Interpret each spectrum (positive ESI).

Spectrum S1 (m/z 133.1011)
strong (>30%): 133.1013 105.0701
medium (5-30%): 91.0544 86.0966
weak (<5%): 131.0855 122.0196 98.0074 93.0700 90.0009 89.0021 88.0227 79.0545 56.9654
Mass differences fit C2H4 to 105.0701, C3H6 to 91.0544. Fragments with one fitting formula: 131.0855 C10H11+, 105.0701 C8H9+, 93.0700 C7H9+, 91.0544 C7H7+. No confident formula. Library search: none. Eluted at 2.5 min.

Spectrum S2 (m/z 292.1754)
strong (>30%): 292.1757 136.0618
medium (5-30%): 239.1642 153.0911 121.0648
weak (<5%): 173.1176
Tentative composition C13H26NO6+. Another ion of the same compound would help confirm this. Eluted at 2.4 min.

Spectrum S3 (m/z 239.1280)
strong (>30%): 221.1175 [C13H17O3+] 192.1019 161.0963 [C11H13O+] 137.0961 [C9H13O+] 123.0805 85.0286 [C4H5O2+]
medium (5-30%): 210.1126 203.1068 [C13H15O2+] 193.1052 179.1068 [C11H15O2+] 175.1118 [C12H15O+] 163.0754 [C10H11O2+] 153.0912 [C9H13O2+] 135.0803 [C9H11O+] 133.1012 119.0856 [C9H11+] 109.0649 [C7H9O+] 107.0856 [C8H11+] 105.0699 [C8H9+] 99.0442 [C5H7O2+] 95.0856 [C7H11+] 95.0491 [C6H7O+]
C13H19O4+; most likely C13H18O4 as [M+H]+. No structure assigned. Eluted at 2.6 min.

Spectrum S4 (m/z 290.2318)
strong (>30%): 227.1644 [C13H23O3+] 209.1538 [C13H21O2+] 127.1118 [C8H15O+] 109.1013 [C8H13+]
medium (5-30%): 191.1432 [C13H19O+] 173.1326 [C13H17+] 169.1223 151.1120 [C10H15O+] 135.0806 [C9H11O+] 133.1013 127.0754 [C7H11O2+] 123.0805 121.1012 111.0805 [C7H11O+] 109.0649 [C7H9O+] 107.0856 [C8H11+] 105.0700 [C8H9+] 99.0441 [C5H7O2+] 95.0857 [C7H11+] 93.0699 [C7H9+] 85.0649 [C5H9O+] 71.0495 [C4H7O+]
C15H32NO4+; most likely C15H28O4 as [M+NH4]+. No structure assigned. Eluted at 2.4 min.

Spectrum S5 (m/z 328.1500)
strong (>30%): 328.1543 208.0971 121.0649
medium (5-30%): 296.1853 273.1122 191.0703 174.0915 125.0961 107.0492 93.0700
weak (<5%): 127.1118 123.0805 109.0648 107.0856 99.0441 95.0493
Fragments with one fitting formula: 93.0700 C7H9+. Formula candidates: C14H22N3O6+, score 0.49. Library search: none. Eluted at 2.4 min.

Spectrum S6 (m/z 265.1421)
strong (>30%): 265.1414 [precursor]
medium (5-30%): 247.1323 207.1015 205.1227 [C13H17O2+] 187.1117 [C13H15O+] 123.0805 121.1013 109.0649 [C7H9O+] 99.0441 [C5H7O2+] 93.0700 [C7H9+] 85.0650 [C5H9O+]
weak (<5%): 229.1222 189.0912 183.1015 [C10H15O3+] 181.0859 [C10H13O3+] 165.0913 [C10H13O2+] 161.0963 [C11H13O+] 159.1170 [C12H15+] 147.0805 [C10H11O+] 137.0961 [C9H13O+] 135.0804 [C9H11O+] 119.0856 [C9H11+]
Tentative composition C13H22NaO4+. Another ion of the same compound would help confirm this. Eluted at 2.4 min.

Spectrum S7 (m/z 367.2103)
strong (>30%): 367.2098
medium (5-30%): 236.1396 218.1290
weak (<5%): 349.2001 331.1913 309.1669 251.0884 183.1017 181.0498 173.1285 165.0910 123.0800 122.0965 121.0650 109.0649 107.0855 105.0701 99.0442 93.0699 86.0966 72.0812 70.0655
Mass differences fit H2O to 349.2001. Fragments with one fitting formula: 122.0965 C8H12N+, 107.0855 C8H11+, 105.0701 C8H9+, 93.0699 C7H9+, 86.0966 C5H12N+, 72.0812 C4H10N+, 70.0655 C4H8N+. No confident formula. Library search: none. Eluted at 2.4 min.

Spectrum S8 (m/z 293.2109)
strong (>30%): 137.0459 127.1119 [C8H15O+] 121.0649 [C8H9O+]
medium (5-30%): 189.1276 [C13H17O+] 165.1277 [C11H17O+] 155.1068 [C9H15O2+] 149.0964 [C10H13O+] 147.1171 [C11H15+] 136.0619 135.0805 [C9H11O+] 133.1013 125.0962 123.0805 122.0682 119.0858 [C9H11+] 107.0857 [C8H11+] 105.0701 [C8H9+] 99.0442 [C5H7O2+] 95.0857 [C7H11+] 93.0699 [C7H9+] 81.0701 [C6H9+] 71.0495 [C4H7O+]
C18H29O3+; most likely C18H28O3 as [M+H]+. No structure assigned. Eluted at 2.5 min.

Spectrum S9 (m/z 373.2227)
strong (>30%): 211.1695 [C13H23O2+] 193.1588 [C13H21O+] 175.1483 [C13H19+] 135.1169 [C10H15+] 119.0856 [C9H11+] 109.1013 [C8H13+]
medium (5-30%): 151.1482 [C11H19+] 151.1120 [C10H15O+] 149.1328 [C11H17+] 137.0961 [C9H13O+] 133.1012 123.0805 121.1012 109.0650 [C7H9O+] 107.0856 [C8H11+] 95.0856 [C7H11+] 85.0285 [C4H5O2+] 83.0494 [C5H7O+] 81.0701 [C6H9+] 69.0702 [C5H9+]
weak (<5%): 123.1168 [C9H15+] 105.0700 [C8H9+]
C19H33O7+; most likely C19H32O7 as [M+H]+. No structure assigned. Eluted at 2.6 min.
Ranked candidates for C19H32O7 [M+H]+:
CC1=CC(=O)CC(C)(C)C1CCC(C)OC1OC(CO)C(O)C(O)C1O (12%)
not listed (88%)

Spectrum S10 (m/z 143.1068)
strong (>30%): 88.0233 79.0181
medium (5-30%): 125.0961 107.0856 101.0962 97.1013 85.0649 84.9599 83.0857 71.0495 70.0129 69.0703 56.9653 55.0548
C8H15O2+; most likely C8H14O2 as [M+H]+. No structure assigned. Much of the strong signal is not assigned to this ion. Eluted at 2.5 min.

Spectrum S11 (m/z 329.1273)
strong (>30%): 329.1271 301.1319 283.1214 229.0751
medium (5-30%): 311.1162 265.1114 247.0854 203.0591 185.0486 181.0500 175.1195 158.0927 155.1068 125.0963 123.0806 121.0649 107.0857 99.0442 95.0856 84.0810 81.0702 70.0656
Reads as metal adduct ion. A better scan would help confirm this. Eluted at 2.5 min.

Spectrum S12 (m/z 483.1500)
strong (>30%): 181.0498 [C9H9O4+] 153.1277 [C10H17O+]
medium (5-30%): 231.0656 [C13H11O4+] 154.1310 151.0393 [C8H7O3+] 137.0601 [C8H9O2+] 135.1169 [C10H15+] 133.0498 [C5H9O4+] 115.0391 [C5H7O3+] 97.0285 [C5H5O2+] 85.0286 [C4H5O2+]
weak (<5%): 93.0700 [C7H9+] 87.0442 [C4H7O2+] 86.0965 69.0339 [C4H5O+]
[M+H]+ of C22H26O12; a weak lead is 4-Hydroxy-2-methoxyphenol 1-O-(6-O-syringoyl)glucoside, COc1cc(O)ccc1OC1OC(COC(=O)c2cc(OC)c(O)c(OC)c2)C(O)C(O)C1O or something close to it. Eluted at 2.5 min.
Ranked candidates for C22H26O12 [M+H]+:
COc1cc(OC2OC(COC(=O)c3cc(OC)c(O)c(OC)c3)C(O)C(O)C2O)ccc1O (13%)
4-Hydroxy-2-methoxyphenol 1-O-(6-O-syringoyl)glucoside, COc1cc(O)ccc1OC1OC(COC(=O)c2cc(OC)c(O)c(OC)c2)C(O)C(O)C1O (7%)
not listed (80%)

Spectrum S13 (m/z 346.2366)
strong (>30%): 346.2391 [precursor] 143.1069 [C8H15O2+] 125.0962
medium (5-30%): 181.0499 121.0649 [C8H9O+] 107.0856 [C8H11+] 105.0700 [C8H9+] 99.0441 [C5H7O2+] 97.1013 [C7H13+] 95.0493 [C6H7O+] 85.0651 [C5H9O+] 71.0495 [C4H7O+]
weak (<5%): 327.2083 265.1442 204.1386 [C13H18NO+] 153.0912 [C9H13O2+] 137.0598 [C8H9O2+] 127.0754 [C7H11O2+] 109.0647 [C7H9O+]
Tentative composition C21H32NO3+. Eluted at 2.5 min.

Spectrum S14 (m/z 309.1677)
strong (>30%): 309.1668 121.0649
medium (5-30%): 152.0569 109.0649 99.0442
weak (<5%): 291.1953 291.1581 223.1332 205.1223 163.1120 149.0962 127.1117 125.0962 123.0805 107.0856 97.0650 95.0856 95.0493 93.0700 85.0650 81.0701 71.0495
Fragments with one fitting formula: 107.0856 C8H11+, 95.0856 C7H11+, 93.0700 C7H9+, 85.0650 C5H9O+, 81.0701 C6H9+, 71.0495 C4H7O+. No confident formula. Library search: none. Eluted at 2.6 min.

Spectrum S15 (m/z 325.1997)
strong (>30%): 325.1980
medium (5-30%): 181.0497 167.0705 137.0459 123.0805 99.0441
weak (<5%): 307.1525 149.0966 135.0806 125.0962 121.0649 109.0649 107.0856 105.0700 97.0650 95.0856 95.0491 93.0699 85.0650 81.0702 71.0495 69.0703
Fragments with one fitting formula: 149.0966 C10H13O+, 107.0856 C8H11+, 105.0700 C8H9+, 97.0650 C6H9O+, 95.0856 C7H11+, 93.0699 C7H9+, 81.0702 C6H9+, 71.0495 C4H7O+, 69.0703 C5H9+. No confident formula. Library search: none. Eluted at 2.5 min.

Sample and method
Organism: Homo sapiens
MS platform: Q Exactive
Clinical group: healthy
Extract: ethanol-water (9:1)
Method: C18 positive ESI, Q Exactive
Material: vagina
Title: Amerindians UrbanizationGradient
Keywords: feces, urine, skin, urban
